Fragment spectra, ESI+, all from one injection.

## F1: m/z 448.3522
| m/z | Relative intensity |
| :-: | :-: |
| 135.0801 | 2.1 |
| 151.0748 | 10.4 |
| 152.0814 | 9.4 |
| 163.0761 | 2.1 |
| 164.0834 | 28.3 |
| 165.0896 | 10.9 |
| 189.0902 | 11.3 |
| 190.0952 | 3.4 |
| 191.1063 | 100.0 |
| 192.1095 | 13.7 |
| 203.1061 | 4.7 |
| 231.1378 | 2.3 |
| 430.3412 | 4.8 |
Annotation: Ranked ion formulas (unconfirmed): C26H46N3O3+ 0.72; C24H51NO4P+ 0.28. Top candidate: [M+H]+ of C26H45N3O3. Under C26H46N3O3+: assigned ions: 430.3412 C26H44N3O2+, 203.1061 C13H15O2+, 191.1063 C12H15O2+, 189.0902 C12H13O2+, 152.0814 C7H10N3O+, 151.0748 C9H11O2+. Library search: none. Elutes at 9.9 min.

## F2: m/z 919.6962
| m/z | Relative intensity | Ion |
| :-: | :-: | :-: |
| 470.3353 | 14.9 | C28H47NaO4+• |
| 471.3438 | 100.0 | C28H48NaO4+ |
| 472.3472 | 26.3 |  |
| 473.3501 | 4.5 |  |
Annotation: Best ion formula, uncertain: C56H96NaO8+. Estimated probability 0.79. Elutes at 9.9 min.

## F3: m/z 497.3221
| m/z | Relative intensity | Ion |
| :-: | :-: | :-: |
| 98.9841 | 44.9 | H4O4P+ |
| 100.9886 | 2.1 |  |
| 149.1326 | 2.0 |  |
| 155.0100 | 100.0 | C3H8O5P+ |
| 156.0147 | 3.5 |  |
| 173.0204 | 5.3 | C3H10O6P+ |
| 184.0758 | 3.9 |  |
| 229.0492 | 5.9 |  |
| 267.1617 | 6.3 |  |
| 285.1708 | 16.4 |  |
| 303.1840 | 23.0 |  |
| 304.1857 | 5.2 |  |
| 477.3327 | 5.1 |  |
| 495.3448 | 2.7 |  |
Annotation: Tentatively the lipid LPG O-18:1 (C24H49O8P, [M+H]+). Estimated probability 0.59. Elutes at 10.0 min.

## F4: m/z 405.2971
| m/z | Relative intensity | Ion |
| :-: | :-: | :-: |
| 123.0806 | 5.0 | C8H11O+ |
| 150.0694 | 4.0 |  |
| 151.0749 | 100.0 | C9H11O2+ |
| 152.0784 | 15.8 |  |
| 177.0894 | 4.6 |  |
| 189.0916 | 2.3 |  |
| 191.1064 | 19.4 | C12H15O2+ |
| 205.1198 | 7.1 |  |
| 386.2821 | 3.5 |  |
Annotation: Likely 11'-Carboxy-gamma-chromanol, Cc1c(O)cc2c(c1C)OC(C)(CCCC(C)CCCC(C)CCC(=O)O)CC2 or a close isomer (C25H40O4, [M+H]+). Likely class: Prenol lipids. Estimated probability 0.70. Elutes at 10.0 min.
Candidates for C25H40O4 [M+H]+, with the chance of each: 70% 11'-Carboxy-gamma-chromanol, Cc1c(O)cc2c(c1C)OC(C)(CCCC(C)CCCC(C)CCC(=O)O)CC2 | 30% something else

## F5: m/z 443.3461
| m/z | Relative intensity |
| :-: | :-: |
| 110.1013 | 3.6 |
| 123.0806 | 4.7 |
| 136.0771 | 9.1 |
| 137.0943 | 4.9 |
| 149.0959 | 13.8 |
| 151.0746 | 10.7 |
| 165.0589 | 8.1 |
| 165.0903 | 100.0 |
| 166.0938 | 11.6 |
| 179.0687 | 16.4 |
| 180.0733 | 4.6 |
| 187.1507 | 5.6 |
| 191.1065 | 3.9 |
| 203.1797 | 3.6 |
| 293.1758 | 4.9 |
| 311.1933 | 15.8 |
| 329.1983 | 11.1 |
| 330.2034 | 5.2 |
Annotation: Low-mass fragments fit 149.0959 C10H13O+. Ranked ion formulas (unconfirmed): C24H47N2O5+ 0.22. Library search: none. Elutes at 10.1 min.

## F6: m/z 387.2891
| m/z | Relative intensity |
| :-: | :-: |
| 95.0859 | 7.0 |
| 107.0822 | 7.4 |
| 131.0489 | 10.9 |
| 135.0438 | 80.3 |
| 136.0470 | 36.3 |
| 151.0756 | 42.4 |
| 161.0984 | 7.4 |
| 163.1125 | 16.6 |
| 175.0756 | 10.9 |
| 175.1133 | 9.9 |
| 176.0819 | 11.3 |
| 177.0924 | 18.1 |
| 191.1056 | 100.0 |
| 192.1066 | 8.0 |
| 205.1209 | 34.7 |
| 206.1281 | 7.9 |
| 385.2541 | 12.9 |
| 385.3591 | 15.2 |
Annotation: Low-mass fragments fit 151.0756 C9H11O2+, 95.0859 C7H11+. Ranked ion formulas (unconfirmed): C25H39O3+ 0.36. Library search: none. Elutes at 10.1 min.

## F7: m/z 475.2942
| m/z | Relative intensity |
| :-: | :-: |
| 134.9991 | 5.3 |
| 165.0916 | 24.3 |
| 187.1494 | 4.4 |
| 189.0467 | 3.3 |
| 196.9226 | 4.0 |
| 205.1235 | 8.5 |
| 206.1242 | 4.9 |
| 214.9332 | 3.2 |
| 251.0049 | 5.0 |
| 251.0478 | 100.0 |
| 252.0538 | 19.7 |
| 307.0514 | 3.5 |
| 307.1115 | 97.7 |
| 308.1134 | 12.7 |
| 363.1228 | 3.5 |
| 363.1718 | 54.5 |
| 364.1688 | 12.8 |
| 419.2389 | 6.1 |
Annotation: Composition C28H44O4P+; not identified further. A better scan would help confirm this. Elutes at 10.2 min.

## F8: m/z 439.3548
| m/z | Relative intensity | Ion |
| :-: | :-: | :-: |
| 107.0836 | 16.7 |  |
| 109.1009 | 21.7 | C8H13+ |
| 119.0873 | 24.8 |  |
| 121.1005 | 37.4 | C9H13+ |
| 133.1019 | 20.4 | C10H13+ |
| 135.1152 | 15.7 |  |
| 147.1152 | 21.6 |  |
| 149.1337 | 17.0 |  |
| 161.1309 | 35.8 |  |
| 163.1465 | 20.6 |  |
| 175.1488 | 16.4 | C13H19+ |
| 189.1635 | 71.1 | C14H21+ |
| 191.1794 | 40.7 | C14H23+ |
| 201.1636 | 41.3 | C15H21+ |
| 203.1792 | 100.0 | C15H23+ |
| 205.1913 | 16.5 |  |
| 217.1958 | 18.7 | C16H25+ |
| 437.1924 | 17.1 |  |
Annotation: Composition C30H47O2+; not identified further. A better scan would help confirm this. Estimated probability 0.98. Elutes at 10.4 min.

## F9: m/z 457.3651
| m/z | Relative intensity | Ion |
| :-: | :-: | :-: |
| 95.0873 | 6.8 |  |
| 109.0982 | 6.8 |  |
| 119.0840 | 7.5 |  |
| 121.1021 | 10.9 |  |
| 135.1147 | 8.5 |  |
| 147.1170 | 14.3 | C11H15+ |
| 161.1287 | 7.6 |  |
| 163.1493 | 11.3 |  |
| 165.0887 | 7.2 |  |
| 177.1647 | 7.8 |  |
| 189.1638 | 30.0 | C14H21+ |
| 191.1797 | 54.7 | C14H23+ |
| 203.1800 | 100.0 | C15H23+ |
| 204.1831 | 12.0 |  |
| 205.1948 | 12.0 | C15H25+ |
| 217.1951 | 8.1 | C16H25+ |
| 231.2116 | 6.9 | C17H27+ |
| 249.1852 | 12.8 | C16H25O2+ |
Annotation: Tentatively Oleanolic acid, CC1(C)CCC2(C(=O)O)CCC3(C)C(=CCC4C5(C)CCC(O)C(C)(C)C5CCC43C)C2C1 or a related isomer (C30H48O3, [M+H]+). Estimated probability 0.68. Elutes at 10.4 min.
Candidates for C30H48O3 [M+H]+, with the chance of each: 10% Oleanolic acid, CC1(C)CCC2(C(=O)O)CCC3(C)C(=CCC4C5(C)CCC(O)C(C)(C)C5CCC43C)C2C1 | 10% Ursolic acid, CC1CCC2(C(=O)O)CCC3(C)C(=CCC4C5(C)CCC(O)C(C)(C)C5CCC43C)C2C1C | 7% Katonic acid, CC1(C(=O)O)CCC2(C)CCC3(C)C(=CCC4C5(C)CCC(O)C(C)(C)C5CCC43C)C2C1 | 5% Ursolic acid (Malol), CC1CC(C(=O)O)C2CCC3(C)C(=CCC4C5(C)CCC(O)C(C)(C)C5CCC43C)C2C1C | 5% Oleanolic Acid (Caryophyllin), CC1(C)CC(C(=O)O)C2CCC3(C)C(=CCC4C5(C)CCC(O)C(C)(C)C5CCC43C)C2C1 | 63% something else

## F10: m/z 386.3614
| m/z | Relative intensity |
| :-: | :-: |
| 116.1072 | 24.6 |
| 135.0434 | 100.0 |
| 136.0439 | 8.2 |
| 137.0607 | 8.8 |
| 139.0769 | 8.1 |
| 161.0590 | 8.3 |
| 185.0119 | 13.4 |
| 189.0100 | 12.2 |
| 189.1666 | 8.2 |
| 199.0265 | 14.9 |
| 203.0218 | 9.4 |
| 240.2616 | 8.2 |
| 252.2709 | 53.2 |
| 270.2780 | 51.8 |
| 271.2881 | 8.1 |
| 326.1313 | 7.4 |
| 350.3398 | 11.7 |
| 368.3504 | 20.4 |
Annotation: Composition C23H48NO3+; not identified further. Elutes at 10.4 min.

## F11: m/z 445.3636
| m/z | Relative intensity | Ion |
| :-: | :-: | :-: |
| 109.1015 | 2.2 |  |
| 137.0950 | 3.9 |  |
| 149.0955 | 2.8 |  |
| 151.0762 | 4.8 |  |
| 165.0912 | 100.0 | C10H13O2+ |
| 166.0956 | 13.8 |  |
| 177.0918 | 6.4 |  |
| 178.0932 | 2.4 |  |
| 179.1032 | 2.4 |  |
| 189.0911 | 5.9 | C12H13O2+ |
| 191.1047 | 5.6 |  |
| 203.1074 | 16.0 | C13H15O2+ |
| 204.1131 | 3.3 |  |
| 205.1229 | 4.0 |  |
| 231.1391 | 3.4 |  |
| 427.3622 | 2.1 |  |
Annotation: Ion C29H49O3+, likely [M+H]+ of C29H48O3; structure open. Likely class: Prenol lipids. A better scan would help confirm this. Estimated probability 0.85. Elutes at 10.5 min.
Candidates for C29H48O3 [M+H]+, with the chance of each: 8% Cc1c(C)c2c(c(C)c1O)CCC(C)(CCCC(C)CCCC(C)CCCC(C)C=O)O2 (in silico) | 4% Cc1c(C)c2c(c(C)c1O)CCC(C)(CCCC(C)CCCC(C)CCCC1(C)CO1)O2 (in silico) | 3% Cc1c(C)c2c(c(C)c1O)CC(=O)C(C)(CCCC(C)CCCC(C)CCCC(C)C)O2 | 85% something else

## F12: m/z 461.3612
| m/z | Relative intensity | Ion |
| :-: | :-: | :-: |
| 149.0950 | 7.6 | C10H13O+ |
| 164.0853 | 7.8 |  |
| 165.0914 | 84.9 | C10H13O2+ |
| 166.0984 | 26.2 | C10H14O2+• |
| 178.1009 | 15.2 |  |
| 189.0930 | 7.5 |  |
| 191.0678 | 7.7 |  |
| 191.1044 | 10.6 |  |
| 203.1072 | 100.0 | C13H15O2+ |
| 204.1102 | 20.0 |  |
| 205.1214 | 12.1 | C13H17O2+ |
| 223.0640 | 13.1 |  |
| 225.0438 | 26.5 |  |
| 229.1225 | 14.2 | C15H17O2+ |
| 243.1371 | 7.2 | C16H19O2+ |
| 299.0641 | 23.6 |  |
| 426.3509 | 11.4 |  |
| 444.3613 | 17.7 | C29H48O3+• |
Annotation: Best ion formula, uncertain: C29H49O4+. Likely class: Prenol lipids. Estimated probability 0.69. Elutes at 10.5 min.
Candidates for C29H48O4 [M+H]+, with the chance of each: 30% 13'-carboxy-alpha-tocopherol, Cc1c(C)c2c(c(C)c1O)CCC(C)(CCCC(C)CCCC(C)CCCC(C)C(=O)O)O2 | 10% Cc1c(C)c2c(c(C)c1O)CC1(OO1)C(C)(CCCC(C)CCCC(C)CCCC(C)C)O2 | 4% Cc1c(C)c2c(c(C)c1O)CC(=O)C(C)(CCCC(C)CCCC(C)CCCC(C)CO)O2 (in silico) | 56% something else

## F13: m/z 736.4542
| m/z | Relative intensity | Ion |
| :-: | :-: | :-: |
| 144.0109 | 3.8 |  |
| 162.0222 | 23.7 | C5H8NO3S+ |
| 165.0910 | 75.5 | C10H13O2+ |
| 166.0941 | 6.2 |  |
| 179.0484 | 82.3 |  |
| 180.0497 | 5.8 |  |
| 181.0423 | 4.7 | C8H9N2OS+ |
| 189.0332 | 8.3 |  |
| 233.0588 | 33.2 |  |
| 234.0650 | 4.4 |  |
| 245.0587 | 6.4 |  |
| 291.0642 | 4.8 |  |
| 308.0909 | 100.0 |  |
| 309.0950 | 11.7 |  |
| 310.0891 | 4.3 | C18H16NO2S+ |
| 428.3599 | 4.1 |  |
| 605.3999 | 7.6 |  |
| 606.3947 | 3.7 |  |
Annotation: Ion C39H66N3O8S+, likely [M+H]+ of C39H65N3O8S; structure open. Estimated probability 0.90. Elutes at 10.7 min.

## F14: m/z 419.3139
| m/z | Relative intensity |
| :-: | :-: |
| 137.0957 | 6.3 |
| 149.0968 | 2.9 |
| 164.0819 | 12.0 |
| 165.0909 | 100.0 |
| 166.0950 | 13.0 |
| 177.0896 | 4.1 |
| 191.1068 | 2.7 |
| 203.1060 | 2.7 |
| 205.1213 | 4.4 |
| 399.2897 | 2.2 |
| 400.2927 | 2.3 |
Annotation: Ranked ion formulas (unconfirmed): C26H43O4+ 0.82. Under C26H43O4+: assigned ions: 205.1213 C13H17O2+, 165.0909 C10H13O2+, 137.0957 C9H13O+. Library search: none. Elutes at 10.7 min.

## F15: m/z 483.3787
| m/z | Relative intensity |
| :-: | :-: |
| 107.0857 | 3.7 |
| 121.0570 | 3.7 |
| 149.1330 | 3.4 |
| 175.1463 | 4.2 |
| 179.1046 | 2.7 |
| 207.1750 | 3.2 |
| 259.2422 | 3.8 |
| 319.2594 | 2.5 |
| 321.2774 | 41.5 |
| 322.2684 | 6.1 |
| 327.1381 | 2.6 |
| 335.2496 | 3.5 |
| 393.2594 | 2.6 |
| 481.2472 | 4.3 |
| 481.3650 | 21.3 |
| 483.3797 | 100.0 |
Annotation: Low-mass fragments fit 149.1330 C11H17+, 107.0857 C8H11+. Ranked ion formulas (unconfirmed): C30H52NaO3+ 0.09. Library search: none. Elutes at 10.9 min.

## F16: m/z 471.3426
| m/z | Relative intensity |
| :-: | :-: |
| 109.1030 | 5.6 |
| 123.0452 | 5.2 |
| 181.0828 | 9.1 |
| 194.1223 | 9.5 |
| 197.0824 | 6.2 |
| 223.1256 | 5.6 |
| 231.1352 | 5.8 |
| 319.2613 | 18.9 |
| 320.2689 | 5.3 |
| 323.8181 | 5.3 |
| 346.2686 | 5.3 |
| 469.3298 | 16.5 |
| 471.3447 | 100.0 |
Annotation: Best ion formula, uncertain: C28H48NaO4+. Elutes at 10.9 min.

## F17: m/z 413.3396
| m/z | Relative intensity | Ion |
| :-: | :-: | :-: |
| 135.0822 | 13.4 |  |
| 149.0965 | 85.6 | C10H13O+ |
| 150.0984 | 8.5 |  |
| 151.0753 | 100.0 | C9H11O2+ |
| 152.0756 | 8.2 |  |
| 165.0907 | 39.8 | C10H13O2+ |
| 175.1062 | 7.5 |  |
| 177.0916 | 19.1 | C11H13O2+ |
| 177.1314 | 16.0 |  |
| 189.0928 | 9.3 |  |
| 189.1291 | 47.0 |  |
| 190.1304 | 15.5 |  |
| 191.1061 | 29.7 | C12H15O2+ |
| 205.1215 | 37.9 | C13H17O2+ |
| 206.1283 | 9.8 |  |
| 220.1442 | 7.9 |  |
| 337.2061 | 7.7 |  |
| 413.3437 | 19.3 | C28H45O2+ precursor |
Annotation: Best ion formula, uncertain: C28H45O2+. The call may need more than this one scan. Estimated probability 0.68. Elutes at 10.9 min.
Candidates for C28H44O2 [M+H]+, with the chance of each: 19% CC(C)=CCCC(C)CCCC(C)=CCCC1(C)CCc2cc(O)c(C)c(C)c2O1 | 11% CC(=CCCC1(C)CCc2c(C)c(O)cc(C)c2O1)CCC=C(C)CCCC(C)C | 70% something else

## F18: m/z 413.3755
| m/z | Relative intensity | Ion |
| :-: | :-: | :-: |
| 121.1016 | 4.9 | C9H13+ |
| 149.0958 | 100.0 | C10H13O+ |
| 150.0997 | 11.7 |  |
| 151.0763 | 5.0 |  |
| 174.1035 | 7.8 |  |
| 175.1126 | 13.1 |  |
| 176.1168 | 2.0 |  |
| 189.1272 | 68.1 | C13H17O+ |
| 190.1322 | 10.0 |  |
| 203.1441 | 5.9 |  |
Annotation: Tentatively alpha-Tocopherol, Cc1c(C)c2c(c(C)c1O)CCC(C)(CCCC(C)CCCC(C)CCCC(C)C)O2 or a related isomer (C29H50O2, [M+H-H2O]+). Likely class: Prenol lipids. Estimated probability 0.61. Elutes at 11.0 min.
Candidates, with the chance of each: 61% alpha-Tocopherol, Cc1c(C)c2c(c(C)c1O)CCC(C)(CCCC(C)CCCC(C)CCCC(C)C)O2 as [M+H-H2O]+ | 4% 2,5,7,8-tetramethyl-2-(4,8,12-trimethyltridecyl)chromene, Cc1cc(C)c2c(c1C)OC(C)(CCCC(C)CCCC(C)CCCC(C)C)C=C2 as [M+H]+ (in silico) | 3% 2-hexadecyl-2,5,7,8-tetramethyl-3,4-dihydrochromen-6-ol, CCCCCCCCCCCCCCCCC1(C)CCc2c(C)c(O)c(C)c(C)c2O1 as [M+H-H2O]+ | 3% Cc1cc(C)c2c(c1C)OC(C)(CCCC(C)CCCC(C)CCCC(C)C)C(O)C2 as [M+H-H2O]+ | 3% Cc1c(C)c2c(c(C)c1O)CC(C)(CCCC(C)CCCC(C)CCCC(C)C)OC2 as [M+H-H2O]+ | 26% something else

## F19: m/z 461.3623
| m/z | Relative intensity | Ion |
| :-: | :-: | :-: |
| 109.1028 | 6.2 |  |
| 123.1189 | 8.1 |  |
| 137.0967 | 5.4 | C9H13O+ |
| 149.0962 | 7.6 | C10H13O+ |
| 151.0742 | 4.9 | C9H11O2+ |
| 158.9076 | 5.0 |  |
| 163.1123 | 7.1 | C11H15O+ |
| 164.0817 | 15.9 |  |
| 165.0565 | 6.0 |  |
| 165.0914 | 100.0 | C10H13O2+ |
| 166.0921 | 8.6 |  |
| 177.0913 | 8.8 | C11H13O2+ |
| 178.0972 | 6.3 |  |
| 205.1254 | 9.1 |  |
| 219.1371 | 5.0 | C14H19O2+ |
| 426.3467 | 6.0 |  |
| 444.3591 | 14.0 | C29H48O3+• |
| 445.3597 | 4.9 |  |
Annotation: Ion C29H49O4+, likely [M+H]+ of C29H48O4; structure open. Likely class: Prenol lipids. A better scan would help confirm this. Estimated probability 0.71. Elutes at 11.0 min.
Candidates for C29H48O4 [M+H]+, with the chance of each: 13% 13'-carboxy-alpha-tocopherol, Cc1c(C)c2c(c(C)c1O)CCC(C)(CCCC(C)CCCC(C)CCCC(C)C(=O)O)O2 | 3% Cc1c(O)cc2c(c1C)OC(C)(CCCC(C)C(CCC(C)CCCC(C)C)C(=O)O)CC2 | 84% something else

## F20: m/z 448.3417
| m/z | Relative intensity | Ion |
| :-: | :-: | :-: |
| 91.0557 | 4.2 |  |
| 119.0491 | 8.1 | C8H7O+ |
| 121.0989 | 4.0 |  |
| 123.0412 | 2.9 |  |
| 135.0728 | 2.6 |  |
| 136.0763 | 30.5 | C8H10NO+ |
| 137.0927 | 5.5 |  |
| 147.0456 | 6.7 |  |
| 149.0965 | 7.0 | C10H13O+ |
| 165.0275 | 2.7 |  |
| 165.0551 | 14.3 | C9H9O3+ |
| 165.0907 | 100.0 | C10H13O2+ |
| 166.0948 | 13.7 |  |
| 182.0821 | 8.3 |  |
| 185.1318 | 3.6 |  |
| 191.1077 | 5.8 |  |
| 203.1081 | 3.8 |  |
| 205.1326 | 3.0 |  |
Annotation: Best ion formula, uncertain: C27H46NO4+. A better scan would help confirm this. Estimated probability 0.81. Elutes at 11.1 min.

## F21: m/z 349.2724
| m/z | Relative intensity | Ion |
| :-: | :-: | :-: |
| 105.0688 | 2.6 |  |
| 109.0661 | 8.7 |  |
| 121.1032 | 3.5 |  |
| 128.9731 | 2.6 |  |
| 135.1136 | 2.8 |  |
| 151.1510 | 3.4 |  |
| 179.1426 | 100.0 | C12H19O+ |
| 180.1469 | 16.8 |  |
| 182.1413 | 2.4 |  |
| 279.1670 | 2.8 |  |
| 293.1779 | 2.8 |  |
| 293.2142 | 3.5 |  |
| 315.1595 | 2.9 |  |
| 349.2702 | 19.1 | C22H37O3+ precursor |
Annotation: Best ion formula, uncertain: C22H37O3+. A better scan would help confirm this. Estimated probability 0.87. Elutes at 11.1 min.
Candidates, with the chance of each: 12% CCCC=Cc1oc(CCCCCCCCCCC(=O)O)c(C)c1C as [M+H]+ | 10% 12,15-Epoxy-13,14-dimethyleicosa-10,12,14-trienoic acid, CCCCCc1oc(C=CCCCCCCCCC(=O)O)c(C)c1C as [M+H]+ | 3% Amphidinin A, C=C(C)CC=CC1OC(C)(CC(=C)C(C)CC(O)CC(O)CO)CC1C as [M+H-H2O]+ | 75% something else

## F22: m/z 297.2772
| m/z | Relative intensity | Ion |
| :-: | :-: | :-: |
| 91.0548 | 15.9 | C7H7+ |
| 93.0699 | 40.5 | C7H9+ |
| 95.0864 | 62.0 |  |
| 97.0650 | 39.2 | C6H9O+ |
| 97.1012 | 21.3 | C7H13+ |
| 107.0856 | 88.5 | C8H11+ |
| 109.1010 | 38.3 | C8H13+ |
| 111.0799 | 22.9 | C7H11O+ |
| 111.1172 | 14.5 | C8H15+ |
| 121.1015 | 79.8 | C9H13+ |
| 123.1172 | 15.2 | C9H15+ |
| 125.0971 | 15.0 |  |
| 135.1164 | 100.0 | C10H15+ |
| 149.1317 | 57.0 | C11H17+ |
| 163.1465 | 17.3 |  |
| 191.1786 | 18.3 |  |
| 247.2429 | 31.0 | C18H31+ |
| 265.2530 | 16.8 | C18H33O+ |
Annotation: Ion C19H37O2+, likely [M+H]+ of C19H36O2; structure open. Likely class: Fatty Acyls. Estimated probability 0.82. Elutes at 11.1 min.

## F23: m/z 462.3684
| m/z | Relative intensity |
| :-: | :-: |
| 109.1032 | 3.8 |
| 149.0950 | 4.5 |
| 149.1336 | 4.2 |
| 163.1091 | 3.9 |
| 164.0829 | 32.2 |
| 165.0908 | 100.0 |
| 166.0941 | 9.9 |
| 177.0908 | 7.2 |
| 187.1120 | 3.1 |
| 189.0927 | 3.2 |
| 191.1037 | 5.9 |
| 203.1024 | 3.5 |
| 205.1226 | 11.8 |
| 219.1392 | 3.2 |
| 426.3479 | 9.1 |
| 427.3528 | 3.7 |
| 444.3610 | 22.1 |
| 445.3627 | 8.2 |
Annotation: Ranked ion formulas (unconfirmed): C25H53NO4P+ 0.81; C27H48N3O3+ 0.17. Top candidate: [M+H]+ of C25H52NO4P. Under C25H53NO4P+: peaks explained: 444.3610 C25H51NO3P+, 149.0950 C10H13O+. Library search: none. Elutes at 11.2 min.

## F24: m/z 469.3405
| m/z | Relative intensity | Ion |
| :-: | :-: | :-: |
| 93.0722 | 9.1 |  |
| 146.0610 | 18.1 |  |
| 149.1258 | 8.9 |  |
| 151.0767 | 10.7 |  |
| 159.0665 | 5.3 |  |
| 159.0919 | 17.3 | C10H11N2+ |
| 188.0702 | 100.0 | C11H10NO2+ |
| 189.0700 | 9.0 | C15H9+ |
| 196.9196 | 6.8 |  |
| 203.0747 | 5.1 |  |
| 209.0794 | 15.0 |  |
| 223.0993 | 8.1 |  |
| 284.1122 | 5.8 |  |
| 467.3156 | 6.0 |  |
Annotation: Likely the lipid FA 18:1 amide of tryptophan (C29H44N2O3, [M+H]+). Estimated probability 0.82. Elutes at 11.3 min.

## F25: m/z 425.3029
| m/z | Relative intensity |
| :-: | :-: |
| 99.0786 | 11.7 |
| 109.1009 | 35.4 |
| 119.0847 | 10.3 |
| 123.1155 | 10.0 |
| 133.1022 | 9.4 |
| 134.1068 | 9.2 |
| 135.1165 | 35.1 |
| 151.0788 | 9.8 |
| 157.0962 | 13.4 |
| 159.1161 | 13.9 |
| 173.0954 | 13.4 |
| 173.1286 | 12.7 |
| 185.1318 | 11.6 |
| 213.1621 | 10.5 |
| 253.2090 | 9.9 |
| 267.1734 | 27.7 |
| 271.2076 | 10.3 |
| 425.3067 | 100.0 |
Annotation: Best ion formula, uncertain: C28H41O3+. Elutes at 11.3 min.

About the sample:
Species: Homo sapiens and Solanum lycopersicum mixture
Instrument: maXis
Preparation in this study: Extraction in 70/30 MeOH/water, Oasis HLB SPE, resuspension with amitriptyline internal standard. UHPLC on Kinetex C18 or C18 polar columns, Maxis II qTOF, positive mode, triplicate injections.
Serum percent: 25
Material: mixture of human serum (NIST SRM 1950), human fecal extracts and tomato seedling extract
Extract: 70/30 methanol/water, SPE Oasis HLB
Title: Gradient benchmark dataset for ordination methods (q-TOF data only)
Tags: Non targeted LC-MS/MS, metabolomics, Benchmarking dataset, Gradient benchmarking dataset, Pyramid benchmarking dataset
